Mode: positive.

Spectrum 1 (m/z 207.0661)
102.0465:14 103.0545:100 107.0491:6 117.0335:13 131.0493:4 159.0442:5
Tentative composition C11H11O4+. (p = 0.75). Retention time: 729 s.

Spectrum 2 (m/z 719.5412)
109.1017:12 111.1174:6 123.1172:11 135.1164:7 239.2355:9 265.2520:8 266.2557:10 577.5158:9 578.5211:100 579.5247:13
Ion formula C39H77NO8P+; adduct and structure open. What was isolated is the M+1 isotope of that ion. Retention time: 879 s.

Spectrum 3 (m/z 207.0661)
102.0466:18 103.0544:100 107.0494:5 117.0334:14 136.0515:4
Tentative composition C11H11O4+. (p = 0.75). Retention time: 868 s.

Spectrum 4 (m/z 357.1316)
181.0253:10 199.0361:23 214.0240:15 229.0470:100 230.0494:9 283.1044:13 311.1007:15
C18H22NaO6+; most likely C18H22O6 as [M+Na]+. No structure assigned. Class: Isocoumarans. This ion alone may not settle the call. (p = 0.89). Retention time: 864 s.

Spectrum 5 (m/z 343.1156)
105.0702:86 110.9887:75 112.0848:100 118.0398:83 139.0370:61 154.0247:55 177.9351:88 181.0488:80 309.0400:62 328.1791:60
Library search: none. Formula: undetermined. Low-mass fragments fit 118.0398 C6H4N3+, 105.0702 C8H9+. Retention time: 766 s.

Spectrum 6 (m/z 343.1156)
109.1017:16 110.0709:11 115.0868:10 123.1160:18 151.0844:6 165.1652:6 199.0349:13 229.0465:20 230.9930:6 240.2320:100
Ion formula C17H20NaO6+; adduct and structure open. This scan alone may not settle the call. Some main peaks are unassigned, so the spectrum may be mixed. Retention time: 739 s.

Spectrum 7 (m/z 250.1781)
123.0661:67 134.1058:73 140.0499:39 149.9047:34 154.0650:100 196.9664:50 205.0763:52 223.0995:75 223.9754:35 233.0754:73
Tentative composition C13H25NNaO2+. This ion alone may not settle the call. Some main peaks are unassigned, so the spectrum may be mixed. Retention time: 723 s.

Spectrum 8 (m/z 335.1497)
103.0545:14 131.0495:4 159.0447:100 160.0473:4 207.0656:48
C18H23O6+; most likely C18H22O6 as [M+H]+. No structure assigned. Class: Isocoumarans. (p = 0.97). Retention time: 863 s.
Ranked candidates for C18H22O6 [M+H]+: COC(=O)CCC(C)=CCc1c(O)c2c(c(C)c1OC)COC2=O 0.19 | COc1c(C)c2c(c(O)c1CC=C(C)CC(C)C(=O)O)C(=O)OC2 0.11 | COc1c(C)c2c(c(O)c1CC=C(C)C(C)CC(=O)O)C(=O)OC2 0.03 | none of these 0.67

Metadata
Species named by the depositors: Environmental
MS platform: Agilent 6545 LC/Q-TOF
Treatment: MycophenolateMofetil
Medium: GAM medium
Project: Drug metabolism by the human gut microbiome
Tags: Human microbiome, drug metabolism
Repository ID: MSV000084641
